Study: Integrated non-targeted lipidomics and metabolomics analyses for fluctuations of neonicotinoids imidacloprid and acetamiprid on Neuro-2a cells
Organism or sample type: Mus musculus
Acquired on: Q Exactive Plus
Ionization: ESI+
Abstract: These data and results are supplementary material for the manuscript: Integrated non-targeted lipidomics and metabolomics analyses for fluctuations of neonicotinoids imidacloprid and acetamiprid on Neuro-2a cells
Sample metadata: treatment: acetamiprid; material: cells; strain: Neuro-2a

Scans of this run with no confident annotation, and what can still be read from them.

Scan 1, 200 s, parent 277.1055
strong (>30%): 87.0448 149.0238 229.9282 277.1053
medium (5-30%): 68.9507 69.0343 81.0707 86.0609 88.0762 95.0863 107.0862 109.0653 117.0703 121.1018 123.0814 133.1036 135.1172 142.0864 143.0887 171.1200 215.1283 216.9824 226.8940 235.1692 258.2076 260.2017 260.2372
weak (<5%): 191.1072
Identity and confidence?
By mass alone: 135.1172 C10H15+, 123.0814 C8H11O+, 121.1018 C9H13+, 117.0703 C9H9+, 109.0653 C7H9O+, 107.0862 C8H11+, 95.0863 C7H11+, 88.0762 C4H10NO+, 87.0448 C4H7O2+, 86.0609 C4H8NO+, 81.0707 C6H9+, 69.0343 C4H5O+.

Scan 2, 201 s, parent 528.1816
strong (>30%): 160.0428 [C6H10NO2S+] 174.0587 [C7H12NO2S+] 309.1264
medium (5-30%): 72.0816 [C4H10N+] 80.9487 84.0817 [C5H10N+] 86.0973 [C5H12N+] 89.0606 95.0864 [C7H11+] 98.1083 99.0448 [C5H7O2+] 102.0919 [C5H12NO+] 115.0873 [C5H11N2O+] 116.0714 [C5H10NO2+] 128.0532 [C6H10NS+] 133.0863 136.0761 [C8H10NO+] 137.0587 176.0703 177.1020 217.0662 263.1222 [C14H19N2OS+] 279.9149 369.8607 371.0242 [C18H11O7S+ (loss of C8H19N3)] 381.1535 [C23H25O3S+ (loss of C3H5N3O4)]
weak (<5%): 57.0708 [C4H9+] 137.0982
Best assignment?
Ion C26H30N3O7S+, likely [M+H]+ of C26H29N3O7S; structure open.
Possible structures for C26H29N3O7S [M+H]+ (probability): CC1(C)SC(C(NC(=O)Cc2ccccc2)C(=O)O)N(C(=O)CNC(=O)Cc2ccccc2)C1C(=O)O (49%); something else (51%)

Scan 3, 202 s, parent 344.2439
strong (>30%): 195.1385 [C12H19O2+ (loss of C6H15NO3)] 196.1419 282.1789
medium (5-30%): 58.0661 69.0397 72.0817 81.0708 [C6H9+] 86.0610 88.0764 89.0605 90.0921 95.0863 [C7H11+] 97.0659 [C6H9O+] 99.0923 106.0869 109.1016 [C8H13+] 112.1003 115.0873 123.1173 [C9H15+] 139.0759 [C8H11O2+] 197.1451 202.1086 [C9H16NO4+ (loss of C9H18O)] 240.2332 [C15H30NO+ (loss of C3H4O4)] 263.1655 [C16H23O3+ (loss of C2H11NO2)] 281.1765 [C16H25O4+ (loss of C2H9NO)] 282.2438 [C17H32NO2+ (loss of CH2O3)] 283.1861 284.2582
What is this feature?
Best ion formula, uncertain: C18H34NO5+.

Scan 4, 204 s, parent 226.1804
strong (>30%): 93.0705 [C7H9+ (loss of C6H15NO2)] 100.1126 [C6H14N+ (loss of C7H10O2)] 165.0318 165.0547 166.0581 166.1592 [C11H20N+ (loss of C2H4O2)] 226.1799 [precursor]
medium (5-30%): 58.0660 [C3H8N+ (loss of C10H16O2)] 69.0707 [C5H9+ (loss of C8H15NO2)] 81.0706 [C6H9+ (loss of C7H15NO2)] 83.0863 [C6H11+ (loss of C7H13NO2)] 94.0738 95.0498 [C6H7O+ (loss of C7H17NO)] 95.0861 [C7H11+ (loss of C6H13NO2)] 97.0655 [C6H9O+ (loss of C7H15NO)] 97.1017 [C7H13+ (loss of C6H11NO2)] 107.0860 [C8H11+ (loss of C5H13NO2)] 109.1016 [C8H13+ (loss of C5H11NO2)] 111.0810 [C7H11O+ (loss of C6H13NO)] 121.0652 [C8H9O+ (loss of C5H15NO)] 121.1016 [C9H13+ (loss of C4H11NO2)] 122.0686 149.1326 [C11H17+ (loss of C2H7NO2)] 184.0995 207.1380 208.2061 209.1664 212.1647 [C12H22NO2+ (loss of CH2)]
What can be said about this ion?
The ion is C13H24NO2+. A better scan would help confirm this.
Possible structures (probability): 13-amino-13-oxotridecanoic acid, NC(=O)CCCCCCCCCCCC(=O)O as [M+H-H2O]+ (in silico) (8%); azacyclotetradecane-2,14-dione, O=C1CCCCCCCCCCCC(=O)N1 as [M+H]+ (3%); 12-(methylamino)-12-oxododecanoic acid, CNC(=O)CCCCCCCCCCC(=O)O as [M+H-H2O]+ (3%); something else (86%)

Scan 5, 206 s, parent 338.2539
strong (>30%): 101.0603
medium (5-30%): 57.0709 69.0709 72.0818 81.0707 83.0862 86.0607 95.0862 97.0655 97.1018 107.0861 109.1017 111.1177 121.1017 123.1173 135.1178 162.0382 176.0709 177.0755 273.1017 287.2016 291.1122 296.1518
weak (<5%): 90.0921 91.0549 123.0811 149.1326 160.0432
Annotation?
Formula candidates: C16H36NO6+, score 0.29. By mass alone: 135.1178 C10H15+, 123.1173 C9H15+, 121.1017 C9H13+, 111.1177 C8H15+, 109.1017 C8H13+, 107.0861 C8H11+, 101.0603 C5H9O2+, 97.1018 C7H13+, 97.0655 C6H9O+, 95.0862 C7H11+, 86.0607 C4H8NO+, 83.0862 C6H11+, 81.0707 C6H9+, 69.0709 C5H9+.

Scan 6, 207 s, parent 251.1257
strong (>30%): 98.9848 193.0865 251.1257 [precursor]
medium (5-30%): 59.0501 [C3H7O+ (loss of C9H13NaO3)] 67.0551 [C5H7+ (loss of C7H13NaO4)] 81.0706 [C6H9+ (loss of C6H11NaO4)] 93.0704 [C7H9+ (loss of C5H11NaO4)] 95.0862 [C7H11+ (loss of C5H9NaO4)] 99.0811 [C6H11O+ (loss of C6H9NaO3)] 104.1077 107.0860 [C8H11+ (loss of C4H9NaO4)] 109.1016 [C8H13+ (loss of C4H7NaO4)] 119.0859 [C9H11+ (loss of C3H9NaO4)] 121.1017 [C9H13+ (loss of C3H7NaO4)] 123.0807 [C8H11O+ (loss of C4H9NaO3)] 123.1172 [C9H15+ (loss of C3H5NaO4)] 131.0856 [C10H11+ (loss of C2H9NaO4)] 133.1015 [C10H13+ (loss of C2H7NaO4)] 135.0807 [C9H11O+ (loss of C3H9NaO3)] 135.1169 [C10H15+ (loss of C2H5NaO4)] 147.0808 [C10H11O+ (loss of C2H9NaO3)] 147.1172 [C11H15+ (loss of CH5NaO4)] 149.0965 [C10H13O+ (loss of C2H7NaO3)] 173.1329 191.0706 193.0500 232.2065 233.1539
What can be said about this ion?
Best ion formula, uncertain: C12H20NaO4+. The call may need more than this one scan.

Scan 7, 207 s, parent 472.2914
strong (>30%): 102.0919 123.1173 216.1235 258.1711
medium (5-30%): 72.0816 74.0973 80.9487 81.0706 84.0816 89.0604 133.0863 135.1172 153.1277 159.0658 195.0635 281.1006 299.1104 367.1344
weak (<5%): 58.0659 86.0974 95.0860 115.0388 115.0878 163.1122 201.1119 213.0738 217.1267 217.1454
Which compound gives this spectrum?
Formula candidates: C24H42NO8+, score 0.69. Assuming C24H42NO8+: main product ions: 258.1711 C13H24NO4+, 217.1454 C11H21O4+, 216.1235 C10H18NO4+, 163.1122 C11H15O+, 159.0658 C7H11O4+, 153.1277 C10H17O+, 135.1172 C10H15+, 133.0863 C6H13O3+, 123.1173 C9H15+, 115.0388 C5H7O3+, 95.0860 C7H11+, 89.0604 C4H9O2+, 81.0706 C6H9+.

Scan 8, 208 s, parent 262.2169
strong (>30%): 177.1278 [C12H17O+ (loss of C5H11N)] 214.2170 215.2202 262.2161 [precursor]
medium (5-30%): 57.0707 [C4H9+] 58.0661 [C3H8N+] 68.8804 74.0609 [C3H8NO+ (loss of C14H20)] 81.0706 [C6H9+ (loss of C11H19NO)] 86.0971 [C5H12N+ (loss of C12H16O)] 88.0764 [C4H10NO+ (loss of C13H18)] 93.0708 [C7H9+ (loss of C10H19NO)] 95.0498 [C6H7O+ (loss of C11H21N)] 95.0862 [C7H11+ (loss of C10H17NO)] 107.0859 [C8H11+ (loss of C9H17NO)] 109.0652 [C7H9O+ (loss of C10H19N)] 109.1017 [C8H13+ (loss of C9H15NO)] 119.0860 [C9H11+ (loss of C8H17NO)] 121.1014 [C9H13+ (loss of C8H15NO)] 122.0818 133.1015 [C10H13+ (loss of C7H15NO)] 145.1013 [C11H13+ (loss of C6H15NO)] 147.1167 [C11H15+ (loss of C6H13NO)] 149.0967 [C10H13O+ (loss of C7H15N)] 159.1171 [C12H15+ (loss of C5H13NO)] 177.0922 203.1434 [C14H19O+ (loss of C3H9N)] 245.1538
What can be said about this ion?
The ion is C17H28NO+.

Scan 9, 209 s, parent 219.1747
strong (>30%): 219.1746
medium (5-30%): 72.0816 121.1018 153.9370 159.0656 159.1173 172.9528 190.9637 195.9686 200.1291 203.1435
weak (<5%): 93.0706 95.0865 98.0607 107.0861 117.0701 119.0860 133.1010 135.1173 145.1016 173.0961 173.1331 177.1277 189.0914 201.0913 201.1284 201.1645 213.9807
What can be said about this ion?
Ion C15H23O+, likely [M+H]+ of C15H22O; structure open.

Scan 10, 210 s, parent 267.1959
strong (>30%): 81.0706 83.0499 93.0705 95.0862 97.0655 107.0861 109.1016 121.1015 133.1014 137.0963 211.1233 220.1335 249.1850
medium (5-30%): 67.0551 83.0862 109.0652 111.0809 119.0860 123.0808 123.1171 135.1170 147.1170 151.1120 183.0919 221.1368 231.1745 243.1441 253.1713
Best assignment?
Precursor loses H2O to 249.1850, 2 H2O to 231.1745. By mass alone: 147.1170 C11H15+, 135.1170 C10H15+, 133.1014 C10H13+, 123.1171 C9H15+, 123.0808 C8H11O+, 121.1015 C9H13+, 119.0860 C9H11+, 111.0809 C7H11O+, 109.1016 C8H13+, 109.0652 C7H9O+, 107.0861 C8H11+, 97.0655 C6H9O+, 95.0862 C7H11+, 93.0705 C7H9+, 83.0862 C6H11+, 83.0499 C5H7O+, 81.0706 C6H9+, 67.0551 C5H7+.

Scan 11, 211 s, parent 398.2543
strong (>30%): 106.0867 [C4H12NO2+] 141.0548 [C7H9O3+] 281.1389 [C15H21O5+ (loss of C6H15NO)] 337.2013 [C19H29O5+ (loss of C2H7NO)] 398.2542 [precursor]
medium (5-30%): 57.0707 [C4H9+] 58.0661 [C3H8N+] 71.0864 [C5H11+] 72.0816 [C4H10N+] 88.0764 [C4H10NO+] 101.0602 [C5H9O2+] 118.0867 [C5H12NO2+] 125.0966 [C8H13O+] 129.0550 [C6H9O3+] 147.0652 [C6H11O4+] 171.0631 237.1120 263.1286 282.1416 338.2048
weak (<5%): 80.9485 85.1019 [C6H13+] 97.1017 99.0446 [C5H7O2+] 189.1119 219.1025 281.1720 293.1751
What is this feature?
Best ion formula, uncertain: C21H36NO6+. A better scan would help confirm this.

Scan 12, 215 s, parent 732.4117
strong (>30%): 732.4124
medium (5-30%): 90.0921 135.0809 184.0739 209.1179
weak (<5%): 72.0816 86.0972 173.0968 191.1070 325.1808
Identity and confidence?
Formula candidates: C43H58NO9+, score 0.34. By mass alone: 135.0809 C9H11O+, 90.0921 C4H12NO+, 86.0972 C5H12N+, 72.0816 C4H10N+.

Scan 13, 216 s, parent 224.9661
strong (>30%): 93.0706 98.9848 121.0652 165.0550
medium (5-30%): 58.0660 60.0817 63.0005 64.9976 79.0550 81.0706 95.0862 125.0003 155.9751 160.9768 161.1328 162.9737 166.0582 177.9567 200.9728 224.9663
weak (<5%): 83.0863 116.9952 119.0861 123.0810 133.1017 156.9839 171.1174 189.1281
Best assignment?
The ion is C4H10Cl2O4P+. What was isolated is the M+2 isotope of that ion.

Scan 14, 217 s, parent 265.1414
strong (>30%): 95.0862 [C7H11+ (loss of C6H11NaO4)] 228.2327 265.1418 [precursor]
medium (5-30%): 57.0709 [C4H9+] 69.0708 [C5H9+ (loss of C8H13NaO4)] 81.0706 [C6H9+ (loss of C7H13NaO4)] 83.0862 [C6H11+ (loss of C7H11NaO4)] 93.0705 [C7H9+ (loss of C6H13NaO4)] 95.0499 [C6H7O+ (loss of C7H15NaO3)] 107.0861 [C8H11+ (loss of C5H11NaO4)] 109.0655 [C7H9O+ (loss of C6H13NaO3)] 109.1018 [C8H13+ (loss of C5H9NaO4)] 119.0854 [C9H11+ (loss of C4H11NaO4)] 121.1017 [C9H13+ (loss of C4H9NaO4)] 123.0808 [C8H11O+ (loss of C5H11NaO3)] 131.0860 [C10H11+ (loss of C3H11NaO4)] 133.1018 [C10H13+ (loss of C3H9NaO4)] 135.0809 [C9H11O+ (loss of C4H11NaO3)] 135.1172 [C10H15+ (loss of C3H7NaO4)] 137.0966 [C9H13O+ (loss of C4H9NaO3)] 149.0967 [C10H13O+ (loss of C3H9NaO3)] 163.1120 [C11H15O+ (loss of C2H7NaO3)] 174.9534 207.1362 [C11H20NaO2+ (loss of C2H2O2)] 219.1752 241.1295 247.1692 259.1405
Identity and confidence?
Best ion formula, uncertain: C13H22NaO4+. This ion alone may not settle the call.

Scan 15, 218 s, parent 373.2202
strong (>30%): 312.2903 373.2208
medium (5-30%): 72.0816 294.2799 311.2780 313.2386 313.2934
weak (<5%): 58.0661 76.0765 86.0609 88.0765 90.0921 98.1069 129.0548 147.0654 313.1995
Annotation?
By mass alone: 90.0921 C4H12NO+, 72.0816 C4H10N+.

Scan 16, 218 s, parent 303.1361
strong (>30%): 57.0708 [C4H9+] 149.0965 [C10H13O+ (loss of C4H11O4P)] 191.0110 [C6H8O5P+ (loss of C8H16)]
medium (5-30%): 58.0660 72.0817 81.0707 [C6H9+] 87.0448 [C4H7O2+] 99.0924 115.0871 121.1018 [C9H13+ (loss of C5H11O5P)] 132.0660 199.1124 [C14H15O+ (loss of H9O4P)] 205.1593 [C14H21O+ (loss of H3PO4)] 219.1747 225.1276 226.8943 241.1799 247.0733 [C10H16O5P+ (loss of C4H8)] 284.2949 286.2380
weak (<5%): 88.0765 95.0863 [C7H11+] 109.1021 [C8H13+ (loss of C6H11O5P)] 121.0653 [C8H9O+ (loss of C6H15O4P)] 135.0809 [C9H11O+ (loss of C5H13O4P)] 135.1172 [C10H15+ (loss of C4H9O5P)] 150.0995 257.1551
Identity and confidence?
Best ion formula, uncertain: C14H24O5P+. The call may need more than this one scan.

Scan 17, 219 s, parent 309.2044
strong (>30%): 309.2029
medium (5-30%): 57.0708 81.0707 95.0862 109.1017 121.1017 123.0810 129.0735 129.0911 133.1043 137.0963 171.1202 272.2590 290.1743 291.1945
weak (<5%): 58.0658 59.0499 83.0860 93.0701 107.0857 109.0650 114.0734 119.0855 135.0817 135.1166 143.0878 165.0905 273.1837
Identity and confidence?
Precursor loses H2O to 291.1945, 2 H2O to 273.1837. By mass alone: 119.0855 C9H11+, 109.1017 C8H13+, 109.0650 C7H9O+, 107.0857 C8H11+, 95.0862 C7H11+, 93.0701 C7H9+, 83.0860 C6H11+, 81.0707 C6H9+, 59.0499 C3H7O+, 58.0658 C3H8N+, 57.0708 C4H9+.

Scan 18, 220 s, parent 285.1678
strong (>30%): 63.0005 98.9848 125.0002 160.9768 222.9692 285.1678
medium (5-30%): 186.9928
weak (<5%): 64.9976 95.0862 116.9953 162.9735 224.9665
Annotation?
Best ion formula, uncertain: C13H26NaO5+. Some main peaks are unassigned, so the spectrum may be mixed.

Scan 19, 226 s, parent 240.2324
strong (>30%): 240.2327 [precursor]
medium (5-30%): 57.0708 [C4H9+ (loss of C11H21NO)] 69.0707 [C5H9+ (loss of C10H21NO)] 81.0707 [C6H9+ (loss of C9H21NO)] 83.0863 [C6H11+ (loss of C9H19NO)] 93.0706 [C7H9+ (loss of C8H21NO)] 95.0862 [C7H11+ (loss of C8H19NO)] 97.1019 [C7H13+ (loss of C8H17NO)] 99.0811 [C6H11O+ (loss of C9H19N)] 107.0861 [C8H11+ (loss of C7H19NO)] 109.1018 [C8H13+ (loss of C7H17NO)] 119.0861 [C9H11+ (loss of C6H19NO)] 121.1018 [C9H13+ (loss of C6H17NO)] 123.0809 [C8H11O+ (loss of C7H19N)] 133.1017 135.1173 137.0966 175.1487 193.1590 221.1537
weak (<5%): 67.0552 [C5H7+ (loss of C10H23NO)] 85.0656 [C5H9O+ (loss of C10H21N)] 89.0603 97.0655 [C6H9O+ (loss of C9H21N)] 105.0704 [C8H9+ (loss of C7H21NO)] 123.1174 [C9H15+ (loss of C6H15NO)] 155.1072 183.1750 [C12H23O+ (loss of C3H7N)]
Best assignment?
Best ion formula, uncertain: C15H30NO+.
